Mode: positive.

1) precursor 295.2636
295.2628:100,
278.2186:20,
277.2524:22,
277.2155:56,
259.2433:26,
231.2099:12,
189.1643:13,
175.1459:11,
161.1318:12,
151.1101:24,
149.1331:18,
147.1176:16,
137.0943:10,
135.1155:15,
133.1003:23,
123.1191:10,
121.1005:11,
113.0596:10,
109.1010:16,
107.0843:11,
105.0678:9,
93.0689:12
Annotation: Composition C19H35O2+; not identified further. Elutes at 449 s.

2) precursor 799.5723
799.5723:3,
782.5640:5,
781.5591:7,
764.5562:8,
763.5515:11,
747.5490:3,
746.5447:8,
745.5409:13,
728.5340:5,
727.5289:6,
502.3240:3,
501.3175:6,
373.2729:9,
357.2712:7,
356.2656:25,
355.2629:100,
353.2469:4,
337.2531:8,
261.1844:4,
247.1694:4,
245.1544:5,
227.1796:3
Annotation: [M+H]+ of C48H78O9; a weak lead is CC(CCC(=O)OC1CCC2(C)C(C1)CC(O)C1C2CC(O)C2(C)C(C(C)CCC(=O)O)CCC12)C1CCC2C3C(O)CC4CC(O)CCC4(C)C3CC(O)C12C or something close to it. Elutes at 447 s.
Peak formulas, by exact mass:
- 245.1544 C16H21O2+
- 337.2531 C24H33O+
- 355.2629 C24H35O2+
- 373.2729 C24H37O3+
- 501.3175 C30H45O6+
- 727.5289 C48H71O5+ loss of H8O4
- 745.5409 C48H73O6+ loss of 3 H2O
- 763.5515 C48H75O7+ loss of 2 H2O
- 781.5591 C48H77O8+ loss of H2O
- 799.5723 C48H79O9+ precursor
Structure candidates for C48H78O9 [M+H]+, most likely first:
- CC(CCC(=O)OC1CCC2(C)C(C1)CC(O)C1C2CC(O)C2(C)C(C(C)CCC(=O)O)CCC12)C1CCC2C3C(O)CC4CC(O)CCC4(C)C3CC(O)C12C 30%
- CC(CCC(=O)OC(=O)CCC(C)C1CCC2C3C(O)CC4CC(O)CCC4(C)C3CC(O)C12C)C1CCC2C3C(O)CC4CC(O)CCC4(C)C3CC(O)C12C 7%
- other 63%

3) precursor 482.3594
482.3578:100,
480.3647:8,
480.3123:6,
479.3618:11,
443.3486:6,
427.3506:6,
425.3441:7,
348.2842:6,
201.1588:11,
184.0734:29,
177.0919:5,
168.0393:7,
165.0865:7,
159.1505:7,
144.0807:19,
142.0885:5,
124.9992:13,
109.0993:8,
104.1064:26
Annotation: Composition C24H53NO6P+; not identified further. This scan alone may not settle the call. Elutes at 431 s.

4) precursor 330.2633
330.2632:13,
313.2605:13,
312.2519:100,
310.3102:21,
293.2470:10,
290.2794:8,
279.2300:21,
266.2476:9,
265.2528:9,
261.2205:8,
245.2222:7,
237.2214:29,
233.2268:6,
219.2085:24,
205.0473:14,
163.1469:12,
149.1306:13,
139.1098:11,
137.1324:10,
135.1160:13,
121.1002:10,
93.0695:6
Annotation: [M+H]+ of C18H35NO4; probably 3-hydroxyhexadecanoyl glycine, CCCCCCCCCCCCCC(O)CC(=O)NCC(=O)O or a near isomer. Elutes at 441 s.
Peak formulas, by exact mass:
- 93.0695 C7H9+
- 121.1002 C9H13+
- 135.1160 C10H15+
- 137.1324 C10H17+
- 163.1469 C12H19+
- 233.2268 C17H29+ loss of CH7NO4
- 237.2214 C16H29O+ loss of C2H7NO3
- 266.2476 C17H32NO+ loss of CH2O2 + H2O
- 312.2519 C18H34NO3+ loss of H2O
- 330.2632 C18H36NO4+ precursor
Structure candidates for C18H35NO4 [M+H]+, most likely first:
- 3-hydroxyhexadecanoyl glycine, CCCCCCCCCCCCCC(O)CC(=O)NCC(=O)O 79%
- other 21%

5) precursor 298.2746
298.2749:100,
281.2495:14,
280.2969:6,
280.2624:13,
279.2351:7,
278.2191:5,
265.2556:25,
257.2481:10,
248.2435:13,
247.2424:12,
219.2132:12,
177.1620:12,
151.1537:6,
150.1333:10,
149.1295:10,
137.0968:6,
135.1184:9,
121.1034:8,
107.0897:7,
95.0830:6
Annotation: Composition C18H36NO2+; not identified further. Elutes at 459 s.

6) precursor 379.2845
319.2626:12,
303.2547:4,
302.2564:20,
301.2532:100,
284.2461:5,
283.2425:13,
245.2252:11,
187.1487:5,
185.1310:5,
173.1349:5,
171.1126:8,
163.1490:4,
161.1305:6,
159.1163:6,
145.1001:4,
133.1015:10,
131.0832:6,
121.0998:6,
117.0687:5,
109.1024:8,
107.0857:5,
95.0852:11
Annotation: C23H39O4+; most likely C23H38O4 as [M+H]+. No structure assigned. Elutes at 436 s.
Peak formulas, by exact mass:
- 95.0852 C7H11+
- 107.0857 C8H11+
- 117.0687 C9H9+
- 133.1015 C10H13+
- 145.1001 C11H13+
- 159.1163 C12H15+
- 163.1490 C12H19+
- 185.1310 C14H17+
- 187.1487 C14H19+
- 245.2252 C18H29+
- 283.2425 C21H31+ loss of C2H8O4
- 301.2532 C21H33O+ loss of C2H6O3
- 303.2547 C17H35O4+ loss of C6H4
- 319.2626 C21H35O2+ loss of C2H4O2
Structure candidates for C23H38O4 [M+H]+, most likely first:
- Persenone A, CCCCCC=CCC=CCCCCCC=CC(=O)CC(O)COC(C)=O 10%
- other 90%

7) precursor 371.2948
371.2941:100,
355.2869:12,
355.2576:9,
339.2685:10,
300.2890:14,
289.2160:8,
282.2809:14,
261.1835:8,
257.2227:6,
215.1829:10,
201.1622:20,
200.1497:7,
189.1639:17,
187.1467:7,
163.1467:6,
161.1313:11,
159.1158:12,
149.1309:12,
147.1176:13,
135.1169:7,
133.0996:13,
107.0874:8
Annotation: Composition C25H39O2+; not identified further. Elutes at 453 s.

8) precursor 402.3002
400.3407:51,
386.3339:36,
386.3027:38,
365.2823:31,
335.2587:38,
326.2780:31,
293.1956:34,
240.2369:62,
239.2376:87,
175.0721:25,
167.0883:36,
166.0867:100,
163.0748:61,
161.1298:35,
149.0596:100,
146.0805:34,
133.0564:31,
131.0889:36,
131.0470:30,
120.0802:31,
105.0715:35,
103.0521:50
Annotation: Best ion formula, uncertain: C25H40NO3+. Elutes at 435 s.

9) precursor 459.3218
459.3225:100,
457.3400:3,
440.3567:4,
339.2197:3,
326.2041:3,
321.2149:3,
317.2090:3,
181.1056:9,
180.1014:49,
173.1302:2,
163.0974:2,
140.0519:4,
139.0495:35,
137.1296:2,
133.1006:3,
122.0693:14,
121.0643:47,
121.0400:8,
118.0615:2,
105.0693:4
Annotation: Ranked ion formulas (unconfirmed): C27H43N2O4+, score 0.28. Low-mass fragments fit 139.0495 C6H7N2O2+, 133.1006 C10H13+, 105.0693 C8H9+. Elutes at 443 s.

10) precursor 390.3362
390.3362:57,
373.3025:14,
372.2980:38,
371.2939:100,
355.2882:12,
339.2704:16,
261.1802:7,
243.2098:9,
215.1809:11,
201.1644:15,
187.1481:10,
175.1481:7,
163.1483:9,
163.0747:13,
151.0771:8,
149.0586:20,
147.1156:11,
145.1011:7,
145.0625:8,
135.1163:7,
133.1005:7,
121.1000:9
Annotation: Best ion formula, uncertain: C25H44NO2+. This scan alone may not settle the call. Much of the strong signal is not assigned to this ion. Elutes at 453 s.

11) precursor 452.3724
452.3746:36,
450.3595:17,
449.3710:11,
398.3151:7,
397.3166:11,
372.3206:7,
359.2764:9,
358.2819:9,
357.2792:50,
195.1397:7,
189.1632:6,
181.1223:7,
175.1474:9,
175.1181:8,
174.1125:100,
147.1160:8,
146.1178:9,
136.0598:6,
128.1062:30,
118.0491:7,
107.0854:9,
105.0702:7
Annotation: Ranked ion formulas (unconfirmed): C27H50NO4+, score 0.68. Assuming C27H50NO4+: assigned ions: 357.2792 C24H37O2+, 189.1632 C14H21+, 181.1223 C11H17O2+, 175.1474 C13H19+, 174.1125 C8H16NO3+, 147.1160 C11H15+, 146.1178 C7H16NO2+, 136.0598 C4H10NO4+, 128.1062 C7H14NO+, 118.0491 C4H8NO3+, 107.0854 C8H11+, 105.0702 C8H9+. Elutes at 455 s.

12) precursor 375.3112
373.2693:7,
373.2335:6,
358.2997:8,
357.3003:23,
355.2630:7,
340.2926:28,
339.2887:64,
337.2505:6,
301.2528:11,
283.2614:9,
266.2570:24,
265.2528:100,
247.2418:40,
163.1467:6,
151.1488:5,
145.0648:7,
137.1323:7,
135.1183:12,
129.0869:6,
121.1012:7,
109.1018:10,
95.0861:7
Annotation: Probably MG 18:0;O, C21H42O5, as [M+H]+. Elutes at 435 s.
Peak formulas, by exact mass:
- 95.0861 C7H11+
- 109.1018 C8H13+
- 121.1012 C9H13+
- 137.1323 C10H17+
- 151.1488 C11H19+
- 247.2418 C18H31+
- 265.2528 C18H33O+
- 283.2614 C18H35O2+ loss of C3H8O3
- 339.2887 C21H39O3+ loss of 2 H2O
- 357.3003 C21H41O4+ loss of H2O

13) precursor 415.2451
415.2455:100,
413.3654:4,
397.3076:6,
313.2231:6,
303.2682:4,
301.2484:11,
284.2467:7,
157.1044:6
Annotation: Best ion formula, uncertain: C23H36NaO5+. Elutes at 430 s.
Peak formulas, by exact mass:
- 301.2484 C19H34NaO+
- 303.2682 C21H35O+
- 415.2455 C23H36NaO5+ precursor

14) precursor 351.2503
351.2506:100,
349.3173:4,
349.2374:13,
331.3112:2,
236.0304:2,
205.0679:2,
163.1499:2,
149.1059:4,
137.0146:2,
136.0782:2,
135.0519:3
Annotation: Best ion formula, uncertain: C19H36NaO4+. This scan alone may not settle the call. Elutes at 437 s.

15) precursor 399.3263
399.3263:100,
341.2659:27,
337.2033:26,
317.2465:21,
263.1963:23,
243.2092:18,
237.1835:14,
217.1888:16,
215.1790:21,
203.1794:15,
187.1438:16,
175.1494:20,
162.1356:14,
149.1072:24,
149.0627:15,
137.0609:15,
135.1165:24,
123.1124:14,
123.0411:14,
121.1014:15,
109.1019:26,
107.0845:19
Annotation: Composition C27H43O2+; not identified further. Elutes at 460 s.

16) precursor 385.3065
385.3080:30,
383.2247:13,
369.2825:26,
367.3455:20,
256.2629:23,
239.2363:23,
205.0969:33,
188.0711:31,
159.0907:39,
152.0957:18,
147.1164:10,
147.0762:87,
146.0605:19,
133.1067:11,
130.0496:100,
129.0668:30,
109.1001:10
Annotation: [M+H]+ of C21H40N2O4; a weak lead is Gln-C16:0, CCCCCCCCCCCCCCCC(=O)NC(CCC(N)=O)C(=O)O or something close to it. Elutes at 459 s.
Peak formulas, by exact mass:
- 109.1001 C8H13+
- 129.0668 C5H9N2O2+
- 130.0496 C5H8NO3+
- 146.0605 C9H8NO+
- 147.0762 C5H11N2O3+
- 147.1164 C11H15+
- 159.0907 C10H11N2+
- 239.2363 C16H31O+
- 256.2629 C16H34NO+
- 385.3080 C21H41N2O4+ precursor
Structure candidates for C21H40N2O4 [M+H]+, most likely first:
- Gln-C16:0, CCCCCCCCCCCCCCCC(=O)NC(CCC(N)=O)C(=O)O 66%
- other 34%

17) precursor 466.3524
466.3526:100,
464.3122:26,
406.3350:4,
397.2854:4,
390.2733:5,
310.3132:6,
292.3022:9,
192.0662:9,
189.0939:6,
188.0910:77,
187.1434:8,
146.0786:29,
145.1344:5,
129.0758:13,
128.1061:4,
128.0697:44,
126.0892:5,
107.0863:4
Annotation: Low-mass fragments fit 145.1344 C7H17N2O+, 107.0863 C8H11+. Elutes at 443 s.

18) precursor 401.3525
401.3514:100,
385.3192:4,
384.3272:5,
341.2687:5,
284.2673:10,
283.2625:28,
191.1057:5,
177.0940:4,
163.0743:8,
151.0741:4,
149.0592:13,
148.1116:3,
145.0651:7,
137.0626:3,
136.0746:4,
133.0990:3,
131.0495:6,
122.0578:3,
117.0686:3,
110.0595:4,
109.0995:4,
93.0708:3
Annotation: Mass differences fit NH3 to 384.3272. Low-mass fragments fit 148.1116 C10H14N+, 93.0708 C7H9+. Elutes at 447 s.

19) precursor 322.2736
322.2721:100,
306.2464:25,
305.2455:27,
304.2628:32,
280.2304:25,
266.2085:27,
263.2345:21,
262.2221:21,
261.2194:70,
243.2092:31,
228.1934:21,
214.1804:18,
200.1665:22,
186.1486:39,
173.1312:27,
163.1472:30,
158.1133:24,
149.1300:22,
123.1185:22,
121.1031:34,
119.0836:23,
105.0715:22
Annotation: Composition C20H36NO2+; not identified further. Elutes at 446 s.

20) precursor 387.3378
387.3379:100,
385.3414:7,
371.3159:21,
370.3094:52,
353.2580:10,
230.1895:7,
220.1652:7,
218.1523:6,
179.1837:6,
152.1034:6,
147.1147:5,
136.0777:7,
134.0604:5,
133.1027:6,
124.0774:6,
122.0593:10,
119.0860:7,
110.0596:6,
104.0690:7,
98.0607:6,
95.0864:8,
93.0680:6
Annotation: A weak lead: FA 22:5 amide of 1,3-diaminopropane, C25H42N2O, [M+H]+. Elutes at 437 s.
Peak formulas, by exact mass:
- 95.0864 C7H11+
- 98.0607 C5H8NO+
- 110.0596 C6H8NO+
- 119.0860 C9H11+
- 122.0593 C7H8NO+
- 134.0604 C8H8NO+
- 218.1523 C14H20NO+
- 230.1895 C16H24N+
- 370.3094 C25H40NO+ loss of NH3
- 371.3159 C25H41NO+•
- 387.3379 C25H43N2O+ precursor

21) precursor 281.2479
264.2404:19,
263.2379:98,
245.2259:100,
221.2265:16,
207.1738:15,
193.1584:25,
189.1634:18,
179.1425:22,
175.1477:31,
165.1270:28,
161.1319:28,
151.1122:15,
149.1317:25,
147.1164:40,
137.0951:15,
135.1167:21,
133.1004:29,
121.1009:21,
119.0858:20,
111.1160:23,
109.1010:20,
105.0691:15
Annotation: C18H33O2+; most likely C18H32O2 as [M+H]+. No structure assigned. Elutes at 447 s.
Peak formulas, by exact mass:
- 105.0691 C8H9+
- 109.1010 C8H13+
- 111.1160 C8H15+
- 119.0858 C9H11+
- 121.1009 C9H13+
- 133.1004 C10H13+
- 135.1167 C10H15+
- 137.0951 C9H13O+
- 147.1164 C11H15+
- 149.1317 C11H17+
- 151.1122 C10H15O+
- 165.1270 C11H17O+
- 179.1425 C12H19O+
- 193.1584 C13H21O+ loss of C5H12O
- 207.1738 C14H23O+ loss of C4H10O
- 221.2265 C16H29+ loss of C2H4O2
- 245.2259 C18H29+ loss of 2 H2O
- 263.2379 C18H31O+ loss of H2O

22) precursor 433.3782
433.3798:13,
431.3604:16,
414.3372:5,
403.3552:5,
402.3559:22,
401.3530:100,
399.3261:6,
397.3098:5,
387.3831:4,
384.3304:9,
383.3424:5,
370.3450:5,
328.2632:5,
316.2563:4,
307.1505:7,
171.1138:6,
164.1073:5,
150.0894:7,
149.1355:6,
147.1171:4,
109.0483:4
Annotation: Best ion formula, uncertain: C27H49N2O2+. Elutes at 456 s.
Peak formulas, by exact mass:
- 147.1171 C11H15+
- 164.1073 C10H14NO+
- 370.3450 C26H44N+ loss of CH5NO2
- 383.3424 C26H43N2+ loss of CH6O2
- 401.3530 C26H45N2O+ loss of CH4O
- 433.3798 C27H49N2O2+ precursor

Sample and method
Species: Homo sapiens
MS platform: maXis
Study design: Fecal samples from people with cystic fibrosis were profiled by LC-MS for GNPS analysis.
This injection: material: feces; clinical group: cystic fibrosis
Dataset: CF Fecal study
